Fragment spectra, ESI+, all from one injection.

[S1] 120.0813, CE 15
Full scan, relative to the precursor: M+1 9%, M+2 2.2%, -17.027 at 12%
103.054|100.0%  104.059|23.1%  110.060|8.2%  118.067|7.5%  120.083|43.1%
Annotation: Composition C8H10N+; not identified further. This scan alone may not settle the call. tR 85 s.
Peak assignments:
  103.054 = C8H7+ (loss of NH3)

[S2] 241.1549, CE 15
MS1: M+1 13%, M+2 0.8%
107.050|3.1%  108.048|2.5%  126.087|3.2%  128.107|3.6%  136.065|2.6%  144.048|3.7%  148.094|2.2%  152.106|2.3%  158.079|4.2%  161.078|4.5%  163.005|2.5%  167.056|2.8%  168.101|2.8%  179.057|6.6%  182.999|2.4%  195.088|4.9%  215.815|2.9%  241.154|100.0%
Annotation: Best ion formula, uncertain: C12H21N2O3+. This scan alone may not settle the call. tR 93 s.

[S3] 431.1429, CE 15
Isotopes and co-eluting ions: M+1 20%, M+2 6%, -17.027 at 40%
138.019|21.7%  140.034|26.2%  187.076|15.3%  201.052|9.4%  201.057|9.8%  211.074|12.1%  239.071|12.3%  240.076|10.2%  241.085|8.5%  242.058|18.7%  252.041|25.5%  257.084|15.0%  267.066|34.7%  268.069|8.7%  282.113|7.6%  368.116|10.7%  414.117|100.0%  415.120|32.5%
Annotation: Probably not a sample metabolite as such: calcium adduct ion, CaC17H29NO9+. tR 219 s.

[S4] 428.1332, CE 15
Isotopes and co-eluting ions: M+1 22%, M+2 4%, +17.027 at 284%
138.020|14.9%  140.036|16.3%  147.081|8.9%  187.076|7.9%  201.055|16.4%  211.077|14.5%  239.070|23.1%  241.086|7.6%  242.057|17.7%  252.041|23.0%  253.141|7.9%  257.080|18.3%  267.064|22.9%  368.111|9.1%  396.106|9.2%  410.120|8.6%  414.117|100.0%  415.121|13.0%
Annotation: Ranked ion formulas (unconfirmed): C17H22N3O10+ (score 0.12, explains 100%). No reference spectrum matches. tR 224 s.

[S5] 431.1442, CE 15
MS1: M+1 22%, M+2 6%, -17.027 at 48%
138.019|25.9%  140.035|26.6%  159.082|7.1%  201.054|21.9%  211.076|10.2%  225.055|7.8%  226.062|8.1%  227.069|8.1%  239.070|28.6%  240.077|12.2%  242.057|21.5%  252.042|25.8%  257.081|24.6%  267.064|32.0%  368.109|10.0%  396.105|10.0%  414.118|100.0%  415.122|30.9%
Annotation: Probably not a sample metabolite as such: calcium adduct ion, CaC17H29NO9+. tR 235 s.

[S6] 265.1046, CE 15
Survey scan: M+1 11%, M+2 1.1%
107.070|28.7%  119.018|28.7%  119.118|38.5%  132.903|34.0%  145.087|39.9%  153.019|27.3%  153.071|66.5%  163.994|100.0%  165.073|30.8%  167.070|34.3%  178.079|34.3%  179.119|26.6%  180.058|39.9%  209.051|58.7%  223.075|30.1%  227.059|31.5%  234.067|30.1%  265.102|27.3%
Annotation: Low-mass fragments fit 119.118 C5H15N2O+, 107.070 C4H11O3+. No formula scored well. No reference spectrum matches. tR 236 s.

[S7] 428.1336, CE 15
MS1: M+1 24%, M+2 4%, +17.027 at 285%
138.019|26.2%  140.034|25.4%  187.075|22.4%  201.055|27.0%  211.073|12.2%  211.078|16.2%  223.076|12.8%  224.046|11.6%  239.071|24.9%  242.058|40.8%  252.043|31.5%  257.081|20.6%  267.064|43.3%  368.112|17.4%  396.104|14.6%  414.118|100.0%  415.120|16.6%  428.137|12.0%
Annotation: Mass differences fit C2H4O2 to 368.112. No formula scored well. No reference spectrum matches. tR 239 s.

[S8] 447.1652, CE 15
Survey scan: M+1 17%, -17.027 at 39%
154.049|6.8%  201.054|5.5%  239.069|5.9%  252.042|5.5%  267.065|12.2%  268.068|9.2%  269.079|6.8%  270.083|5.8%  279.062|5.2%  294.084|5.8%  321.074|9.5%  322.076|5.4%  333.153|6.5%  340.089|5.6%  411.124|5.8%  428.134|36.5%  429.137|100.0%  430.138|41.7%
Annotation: Reads as metal adduct ion. tR 242 s.

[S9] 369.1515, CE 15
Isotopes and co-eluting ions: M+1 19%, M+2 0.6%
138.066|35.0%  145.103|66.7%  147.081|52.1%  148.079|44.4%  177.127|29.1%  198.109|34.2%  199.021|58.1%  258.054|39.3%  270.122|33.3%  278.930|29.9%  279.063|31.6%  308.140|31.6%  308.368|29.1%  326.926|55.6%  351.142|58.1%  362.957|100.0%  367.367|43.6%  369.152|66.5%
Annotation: Best ion formula, uncertain: C16H26NaO8+. This scan alone may not settle the call. Much of the strong signal is not assigned to this ion. tR 245 s.

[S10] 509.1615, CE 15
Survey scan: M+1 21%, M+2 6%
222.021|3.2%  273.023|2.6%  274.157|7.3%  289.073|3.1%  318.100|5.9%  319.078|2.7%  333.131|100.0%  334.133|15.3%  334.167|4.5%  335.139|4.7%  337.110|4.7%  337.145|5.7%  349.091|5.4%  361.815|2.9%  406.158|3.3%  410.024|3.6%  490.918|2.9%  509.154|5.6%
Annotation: Best ion formula, uncertain: C22H30NaO12+. This scan alone may not settle the call. tR 266 s.
Peak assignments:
  333.131 = C16H22NaO6+

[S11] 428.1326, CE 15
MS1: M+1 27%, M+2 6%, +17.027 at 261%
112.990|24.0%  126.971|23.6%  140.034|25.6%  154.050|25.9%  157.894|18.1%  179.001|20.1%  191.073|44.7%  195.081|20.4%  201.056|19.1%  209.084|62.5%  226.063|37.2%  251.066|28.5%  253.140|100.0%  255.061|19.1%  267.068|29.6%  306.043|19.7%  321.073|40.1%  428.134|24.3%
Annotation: Ranked ion formulas (unconfirmed): C14H26N3O10S+ (score 0.11, explains 96%). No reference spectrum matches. tR 273 s.

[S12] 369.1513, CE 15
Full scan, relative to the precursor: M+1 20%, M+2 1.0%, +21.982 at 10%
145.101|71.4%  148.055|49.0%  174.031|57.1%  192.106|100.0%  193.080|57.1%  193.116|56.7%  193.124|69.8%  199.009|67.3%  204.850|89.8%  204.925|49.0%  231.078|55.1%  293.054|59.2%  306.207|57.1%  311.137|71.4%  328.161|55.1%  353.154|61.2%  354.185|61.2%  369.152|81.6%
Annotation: Best ion formula, uncertain: C16H26NaO8+. This scan alone may not settle the call. Much of the strong signal is not assigned to this ion. tR 276 s.

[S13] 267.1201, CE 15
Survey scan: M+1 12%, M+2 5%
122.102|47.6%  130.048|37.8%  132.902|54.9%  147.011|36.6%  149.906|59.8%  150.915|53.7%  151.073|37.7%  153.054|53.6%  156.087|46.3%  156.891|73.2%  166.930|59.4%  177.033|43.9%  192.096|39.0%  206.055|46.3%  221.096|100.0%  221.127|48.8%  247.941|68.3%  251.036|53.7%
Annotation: No formula scored well. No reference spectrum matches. tR 285 s.

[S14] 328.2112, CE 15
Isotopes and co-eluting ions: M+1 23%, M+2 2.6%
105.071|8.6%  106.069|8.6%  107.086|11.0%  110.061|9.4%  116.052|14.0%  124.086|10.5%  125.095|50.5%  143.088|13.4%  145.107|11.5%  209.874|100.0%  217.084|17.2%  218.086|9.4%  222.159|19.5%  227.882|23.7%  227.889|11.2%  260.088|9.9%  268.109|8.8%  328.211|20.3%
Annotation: Best ion formula, uncertain: C17H30NO5+. The call may need more than this one scan. Much of the strong signal is not assigned to this ion. tR 322 s.

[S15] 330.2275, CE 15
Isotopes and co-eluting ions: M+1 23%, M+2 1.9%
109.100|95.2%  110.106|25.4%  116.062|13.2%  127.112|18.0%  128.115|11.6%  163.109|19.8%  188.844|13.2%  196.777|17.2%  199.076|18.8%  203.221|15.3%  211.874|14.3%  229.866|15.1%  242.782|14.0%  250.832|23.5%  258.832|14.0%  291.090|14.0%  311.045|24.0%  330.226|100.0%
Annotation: Best ion formula, uncertain: C17H32NO5+. This scan alone may not settle the call. Much of the strong signal is not assigned to this ion. tR 340 s.

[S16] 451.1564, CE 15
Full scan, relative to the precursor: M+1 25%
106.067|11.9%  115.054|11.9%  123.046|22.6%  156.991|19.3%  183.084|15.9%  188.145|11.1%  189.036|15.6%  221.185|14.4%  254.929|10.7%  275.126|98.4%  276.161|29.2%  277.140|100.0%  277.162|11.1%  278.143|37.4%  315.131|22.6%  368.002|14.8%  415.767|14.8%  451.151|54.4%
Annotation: Mass differences fit C6H8O6 to 275.126. Low-mass fragments fit 115.054 C9H7+. No formula scored well. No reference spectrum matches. tR 342 s.

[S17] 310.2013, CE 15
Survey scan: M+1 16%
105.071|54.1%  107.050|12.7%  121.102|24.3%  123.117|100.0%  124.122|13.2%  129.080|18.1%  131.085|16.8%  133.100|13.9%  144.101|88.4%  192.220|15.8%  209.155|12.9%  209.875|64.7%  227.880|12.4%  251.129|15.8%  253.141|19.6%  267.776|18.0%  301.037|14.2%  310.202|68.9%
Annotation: Best ion formula, uncertain: C17H28NO4+. tR 361 s.
Peak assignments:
  310.202 = precursor
  251.129 = C14H19O4+ (loss of C3H9N)
  209.155 = C13H21O2+
  144.101 = C7H14NO2+
  133.100 = C10H13+
  131.085 = C10H11+
  123.117 = C9H15+
  121.102 = C9H13+
  107.050 = C7H7O+
  105.071 = C8H9+

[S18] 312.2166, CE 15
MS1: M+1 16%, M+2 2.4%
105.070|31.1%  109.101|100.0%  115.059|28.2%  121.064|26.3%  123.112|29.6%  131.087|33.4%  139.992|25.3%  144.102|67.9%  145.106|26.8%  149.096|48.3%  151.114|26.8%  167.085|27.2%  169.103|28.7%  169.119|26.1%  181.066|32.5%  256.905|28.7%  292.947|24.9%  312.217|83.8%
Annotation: Best ion formula, uncertain: C17H30NO4+. tR 383 s.

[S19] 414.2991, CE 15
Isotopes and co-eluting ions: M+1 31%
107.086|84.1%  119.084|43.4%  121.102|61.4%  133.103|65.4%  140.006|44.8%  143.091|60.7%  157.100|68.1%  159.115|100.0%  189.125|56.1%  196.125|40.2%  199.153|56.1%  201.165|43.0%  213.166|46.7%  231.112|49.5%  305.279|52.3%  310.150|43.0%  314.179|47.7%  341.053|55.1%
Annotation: Composition C26H40NO3+; not identified further. This scan alone may not settle the call. Much of the strong signal is not assigned to this ion. tR 433 s.

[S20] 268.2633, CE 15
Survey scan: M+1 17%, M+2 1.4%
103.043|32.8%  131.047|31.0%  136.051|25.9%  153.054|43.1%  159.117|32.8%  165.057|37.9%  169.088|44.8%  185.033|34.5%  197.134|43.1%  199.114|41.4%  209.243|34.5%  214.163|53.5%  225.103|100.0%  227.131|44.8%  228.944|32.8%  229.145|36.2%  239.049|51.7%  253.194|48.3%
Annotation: Best ion formula, uncertain: C17H34NO+. Another ion of the same compound would help confirm this. Much of the strong signal is not assigned to this ion. tR 457 s.

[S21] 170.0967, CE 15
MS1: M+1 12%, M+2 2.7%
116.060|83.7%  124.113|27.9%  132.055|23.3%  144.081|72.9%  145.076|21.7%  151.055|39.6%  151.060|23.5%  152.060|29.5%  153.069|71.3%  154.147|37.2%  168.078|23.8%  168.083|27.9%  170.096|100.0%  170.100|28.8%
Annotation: Best ion formula, uncertain: C12H12N+. Much of the strong signal is not assigned to this ion. tR 557 s.

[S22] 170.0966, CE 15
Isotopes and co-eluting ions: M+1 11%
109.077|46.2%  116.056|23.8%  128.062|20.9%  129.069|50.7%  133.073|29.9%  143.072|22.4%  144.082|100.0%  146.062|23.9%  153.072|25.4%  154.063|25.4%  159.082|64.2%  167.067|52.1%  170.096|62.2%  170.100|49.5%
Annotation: Composition C12H12N+; not identified further. This scan alone may not settle the call. tR 573 s.

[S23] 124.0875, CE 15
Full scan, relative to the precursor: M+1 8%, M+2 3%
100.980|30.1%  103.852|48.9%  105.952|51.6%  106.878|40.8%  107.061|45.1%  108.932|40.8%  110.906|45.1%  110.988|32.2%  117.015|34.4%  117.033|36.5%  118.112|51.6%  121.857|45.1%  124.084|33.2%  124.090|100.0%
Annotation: Best ion formula, uncertain: C6H10N3+. This scan alone may not settle the call. Much of the strong signal is not assigned to this ion. tR 584 s.

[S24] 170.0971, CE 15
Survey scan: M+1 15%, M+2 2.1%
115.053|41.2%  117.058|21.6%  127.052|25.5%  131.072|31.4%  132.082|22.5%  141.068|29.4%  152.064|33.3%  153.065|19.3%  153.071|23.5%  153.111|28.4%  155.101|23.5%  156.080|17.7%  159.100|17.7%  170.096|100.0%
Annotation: Composition C12H12N+; not identified further. This scan alone may not settle the call. tR 588 s.

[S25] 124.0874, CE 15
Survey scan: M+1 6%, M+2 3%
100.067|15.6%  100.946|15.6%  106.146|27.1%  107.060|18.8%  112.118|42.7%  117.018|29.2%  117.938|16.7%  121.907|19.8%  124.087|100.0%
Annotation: Composition C6H10N3+; not identified further. This scan alone may not settle the call. tR 601 s.

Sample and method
Instrument: Waters SYNAPT G2-S
